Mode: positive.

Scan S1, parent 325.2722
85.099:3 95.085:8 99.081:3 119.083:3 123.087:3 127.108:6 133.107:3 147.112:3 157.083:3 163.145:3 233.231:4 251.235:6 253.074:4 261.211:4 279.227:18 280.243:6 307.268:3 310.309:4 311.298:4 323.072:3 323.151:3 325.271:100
Ion formula C20H37O3+; adduct and structure open. This scan alone may not settle the call. tR 5.4 min.

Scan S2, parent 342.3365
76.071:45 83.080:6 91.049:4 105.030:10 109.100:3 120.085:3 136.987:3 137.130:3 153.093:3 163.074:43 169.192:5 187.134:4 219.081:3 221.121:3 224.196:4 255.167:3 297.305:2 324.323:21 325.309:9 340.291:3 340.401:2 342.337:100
Ion C21H44NO2+, likely [M+H]+ of C21H43NO2; structure open. tR 5.4 min.

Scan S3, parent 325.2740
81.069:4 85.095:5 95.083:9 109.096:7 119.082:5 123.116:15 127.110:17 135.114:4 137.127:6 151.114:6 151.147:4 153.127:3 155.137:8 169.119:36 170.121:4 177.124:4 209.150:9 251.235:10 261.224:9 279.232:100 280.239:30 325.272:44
A weak lead: FA 18:2;O ethyl ester, C20H36O3, [M+H]+. (p = 0.56). tR 5.4 min.
Fragment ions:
- 81.069 C6H9+
- 123.116 C9H15+
- 127.110 C8H15O+ (loss of C12H22O2)
- 151.147 C11H19+ (loss of C9H18O3)
- 251.235 C17H31O+ (loss of C3H6O2)
- 279.232 C18H31O2+ (loss of C2H6O)
- 325.272 C20H37O3+ precursor

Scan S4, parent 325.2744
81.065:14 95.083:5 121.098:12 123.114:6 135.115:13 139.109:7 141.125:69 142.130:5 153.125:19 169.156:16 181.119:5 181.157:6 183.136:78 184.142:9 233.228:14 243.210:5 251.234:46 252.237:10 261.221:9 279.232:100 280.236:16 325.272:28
A weak lead: FA 18:2;O ethyl ester, C20H36O3, [M+H]+. (p = 0.51). tR 5.4 min.
Fragment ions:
- 135.115 C10H15+ (loss of C10H22O3)
- 153.125 C10H17O+ (loss of C10H20O2)
- 181.157 C12H21O+ (loss of C8H16O2)
- 183.136 C11H19O2+ (loss of C9H18O)
- 233.228 C17H29+ (loss of C3H8O3)
- 243.210 C18H27+ (loss of C2H10O3)
- 251.234 C17H31O+ (loss of C3H6O2)
- 261.221 C18H29O+ (loss of C2H8O2)
- 279.232 C18H31O2+ (loss of C2H6O)
- 325.272 C20H37O3+ precursor

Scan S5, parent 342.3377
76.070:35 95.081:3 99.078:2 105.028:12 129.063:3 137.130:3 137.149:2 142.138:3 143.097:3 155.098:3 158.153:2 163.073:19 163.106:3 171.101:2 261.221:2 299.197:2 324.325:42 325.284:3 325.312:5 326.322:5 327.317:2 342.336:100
Ion C21H44NO2+, likely [M+H]+ of C21H43NO2; structure open. tR 5.4 min.

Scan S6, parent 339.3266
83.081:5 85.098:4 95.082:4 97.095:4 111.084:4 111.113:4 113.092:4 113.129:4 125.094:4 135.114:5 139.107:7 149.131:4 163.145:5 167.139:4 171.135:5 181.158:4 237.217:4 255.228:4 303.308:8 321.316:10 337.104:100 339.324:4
Ion formula probably C22H43O2+. Some main peaks are unassigned, so the spectrum may be mixed. tR 5.4 min.

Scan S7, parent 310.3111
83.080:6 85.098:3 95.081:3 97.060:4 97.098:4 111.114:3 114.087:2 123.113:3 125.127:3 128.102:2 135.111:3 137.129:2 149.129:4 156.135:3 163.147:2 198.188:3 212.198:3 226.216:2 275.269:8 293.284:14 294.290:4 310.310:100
Likely the lipid FA 20:1 amide (C20H39NO, [M+H]+). tR 5.6 min.

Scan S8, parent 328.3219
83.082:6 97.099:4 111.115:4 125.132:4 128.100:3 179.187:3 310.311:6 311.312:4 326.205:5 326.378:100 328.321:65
Ion formula probably C20H42NO2+. Some main peaks are unassigned, so the spectrum may be mixed. tR 5.6 min.

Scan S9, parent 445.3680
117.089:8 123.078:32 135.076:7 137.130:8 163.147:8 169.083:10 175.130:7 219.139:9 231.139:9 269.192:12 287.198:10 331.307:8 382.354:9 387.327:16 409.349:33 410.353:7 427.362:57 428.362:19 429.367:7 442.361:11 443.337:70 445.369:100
Ion formula probably C29H49O3+. tR 5.6 min.

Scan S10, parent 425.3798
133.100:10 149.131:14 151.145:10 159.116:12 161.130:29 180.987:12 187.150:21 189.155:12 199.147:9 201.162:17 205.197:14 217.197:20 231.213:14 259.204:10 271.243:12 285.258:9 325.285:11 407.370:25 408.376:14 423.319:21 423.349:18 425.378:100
Ion formula C30H49O+; adduct and structure open. This scan alone may not settle the call. tR 5.6 min.

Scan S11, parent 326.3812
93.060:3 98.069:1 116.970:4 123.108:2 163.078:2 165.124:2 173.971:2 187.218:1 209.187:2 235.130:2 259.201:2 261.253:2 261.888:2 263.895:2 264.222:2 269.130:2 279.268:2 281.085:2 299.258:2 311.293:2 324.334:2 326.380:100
Ion formula probably C22H48N+. This scan alone may not settle the call. tR 5.6 min.

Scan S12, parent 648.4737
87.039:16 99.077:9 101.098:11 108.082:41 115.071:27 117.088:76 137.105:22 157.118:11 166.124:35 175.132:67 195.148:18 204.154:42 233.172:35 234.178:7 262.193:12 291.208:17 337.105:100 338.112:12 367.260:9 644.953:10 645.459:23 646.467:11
Small ions: 166.124 C10H16NO+, 108.082 C7H10N+. tR 5.7 min.

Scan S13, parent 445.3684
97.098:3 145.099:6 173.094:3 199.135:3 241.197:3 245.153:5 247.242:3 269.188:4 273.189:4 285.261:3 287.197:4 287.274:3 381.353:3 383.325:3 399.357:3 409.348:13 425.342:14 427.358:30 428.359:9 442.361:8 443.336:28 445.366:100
Ion formula probably C29H49O3+. tR 5.7 min.

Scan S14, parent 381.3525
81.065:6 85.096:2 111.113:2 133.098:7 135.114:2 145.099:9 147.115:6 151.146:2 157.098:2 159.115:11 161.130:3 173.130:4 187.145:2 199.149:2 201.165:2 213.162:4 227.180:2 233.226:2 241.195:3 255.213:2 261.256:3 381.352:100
Ion formula probably C28H45+. This scan alone may not settle the call. (p = 0.76). tR 5.8 min.
Fragment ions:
- 145.099 C11H13+
- 147.115 C11H15+
- 151.146 C11H19+
- 159.115 C12H15+
- 161.130 C12H17+
- 173.130 C13H17+
- 199.149 C15H19+ (loss of C13H26)
- 201.165 C15H21+ (loss of C13H24)
- 213.162 C16H21+ (loss of C12H24)
- 227.180 C17H23+ (loss of C11H22)
- 233.226 C17H29+ (loss of C11H16)
- 241.195 C18H25+ (loss of C10H20)
- 261.256 C19H33+ (loss of C9H12)
- 381.352 C28H45+ precursor

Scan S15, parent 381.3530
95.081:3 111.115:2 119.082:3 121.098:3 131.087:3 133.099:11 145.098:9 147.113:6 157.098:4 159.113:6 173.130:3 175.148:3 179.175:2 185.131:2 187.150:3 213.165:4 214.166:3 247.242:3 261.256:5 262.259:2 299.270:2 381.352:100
Ion formula probably C28H45+. This scan alone may not settle the call. tR 5.9 min.

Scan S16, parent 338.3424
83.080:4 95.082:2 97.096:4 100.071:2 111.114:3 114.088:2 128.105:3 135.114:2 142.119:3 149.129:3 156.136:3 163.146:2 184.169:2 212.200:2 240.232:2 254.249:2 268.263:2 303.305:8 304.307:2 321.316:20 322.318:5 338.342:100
A weak lead: FA 22:1 amide, C22H43NO, [M+H]+. This scan alone may not settle the call. (p = 0.53). tR 5.9 min.
Fragment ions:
- 128.105 C7H14NO+
- 156.136 C9H18NO+ (loss of C13H26)
- 163.146 C12H19+ (loss of C10H25NO)
- 184.169 C11H22NO+ (loss of C11H22)
- 212.200 C13H26NO+ (loss of C9H18)
- 240.232 C15H30NO+ (loss of C7H14)
- 254.249 C16H32NO+ (loss of C6H12)
- 268.263 C17H34NO+ (loss of C5H10)
- 303.305 C22H39+ (loss of H2O + NH3)
- 321.316 C22H41O+ (loss of NH3)
- 338.342 C22H44NO+ precursor

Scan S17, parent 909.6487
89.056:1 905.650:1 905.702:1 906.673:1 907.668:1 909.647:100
Ion formula probably C46H94NaO15+. This ion alone may not settle the call. tR 6.0 min.

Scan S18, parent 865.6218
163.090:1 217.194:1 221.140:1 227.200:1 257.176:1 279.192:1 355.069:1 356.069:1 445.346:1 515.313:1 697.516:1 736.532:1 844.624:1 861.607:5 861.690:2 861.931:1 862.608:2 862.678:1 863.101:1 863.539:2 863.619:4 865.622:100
Ion formula probably C44H90NaO14+. This ion alone may not settle the call. tR 6.0 min.

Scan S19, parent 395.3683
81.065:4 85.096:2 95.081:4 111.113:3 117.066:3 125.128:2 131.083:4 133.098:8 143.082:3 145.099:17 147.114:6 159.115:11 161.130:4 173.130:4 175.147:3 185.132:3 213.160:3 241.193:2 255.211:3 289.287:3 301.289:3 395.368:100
Ion formula C29H47+; adduct and structure open. This scan alone may not settle the call. (p = 0.90). tR 6.0 min.
Fragment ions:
- 145.099 C11H13+
- 159.115 C12H15+
- 173.130 C13H17+
- 175.147 C13H19+
- 185.132 C14H17+
- 241.193 C18H25+ (loss of C11H22)
- 255.211 C19H27+ (loss of C10H20)
- 289.287 C21H37+ (loss of C8H10)
- 301.289 C22H37+ (loss of C7H10)
- 395.368 C29H47+ precursor

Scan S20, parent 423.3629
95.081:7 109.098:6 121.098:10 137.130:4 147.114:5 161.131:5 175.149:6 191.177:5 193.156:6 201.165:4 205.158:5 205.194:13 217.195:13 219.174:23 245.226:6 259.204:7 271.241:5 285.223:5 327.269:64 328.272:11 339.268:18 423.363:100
Ion C30H47O+, likely [M+H]+ of C30H46O; structure open. (p = 0.85). tR 6.0 min.
Fragment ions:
- 161.131 C12H17+
- 175.149 C13H19+
- 191.177 C14H23+
- 193.156 C13H21O+
- 201.165 C15H21+
- 205.158 C14H21O+
- 205.194 C15H25+
- 217.195 C16H25+
- 219.174 C15H23O+
- 245.226 C18H29+ (loss of C12H18O)
- 259.204 C18H27O+ (loss of C12H20)
- 271.241 C20H31+ (loss of C10H16O)
- 285.223 C20H29O+ (loss of C10H18)
- 327.269 C23H35O+ (loss of C7H12)
- 339.268 C24H35O+ (loss of C6H12)
- 423.363 C30H47O+ precursor

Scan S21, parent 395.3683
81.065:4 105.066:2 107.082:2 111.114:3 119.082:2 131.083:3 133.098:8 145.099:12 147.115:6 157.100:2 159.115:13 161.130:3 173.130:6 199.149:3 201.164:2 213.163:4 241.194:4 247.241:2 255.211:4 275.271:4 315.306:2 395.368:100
Ion formula probably C29H47+. Likely class: Steroids and steroid derivatives. (p = 0.88). tR 6.0 min.
Chance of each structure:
- Ikshusterol, CCC(CCC(C)C1CCC2C3C(O)C=C4CC(O)CCC4(C)C3CCC12C)C(C)C as [M+H-2H2O]+, p=0.19
- Stigmast-4-ene-3,6-diol, CCC(CCC(C)C1CCC2C3CC(O)C4=CC(O)CCC4(C)C3CCC12C)C(C)C as [M+H-2H2O]+, p=0.04
- CCC(CCC(C)C1CCC2C3C=CC4=CC=CCC4(C)C3CCC12C)C(C)C as [M+H]+, p=0.04
- none of these, p=0.73
Fragment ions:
- 131.083 C10H11+
- 147.115 C11H15+
- 157.100 C12H13+
- 159.115 C12H15+
- 173.130 C13H17+
- 199.149 C15H19+ (loss of C14H28)
- 201.164 C15H21+ (loss of C14H26)
- 213.163 C16H21+ (loss of C13H26)
- 241.194 C18H25+ (loss of C11H22)
- 247.241 C18H31+ (loss of C11H16)
- 255.211 C19H27+ (loss of C10H20)
- 275.271 C20H35+ (loss of C9H12)
- 315.306 C23H39+ (loss of C6H8)
- 395.368 C29H47+ precursor

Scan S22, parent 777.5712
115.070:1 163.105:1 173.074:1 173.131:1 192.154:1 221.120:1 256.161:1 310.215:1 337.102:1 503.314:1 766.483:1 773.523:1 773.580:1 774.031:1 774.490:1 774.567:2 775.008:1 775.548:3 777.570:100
Ion formula C40H82NaO12+; adduct and structure open. This ion alone may not settle the call. tR 6.0 min.

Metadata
Organism: Homo sapiens
Acquired on: maXis
Clinical group: healthy
Material: skin
Dataset: DrugMetabolism
Repository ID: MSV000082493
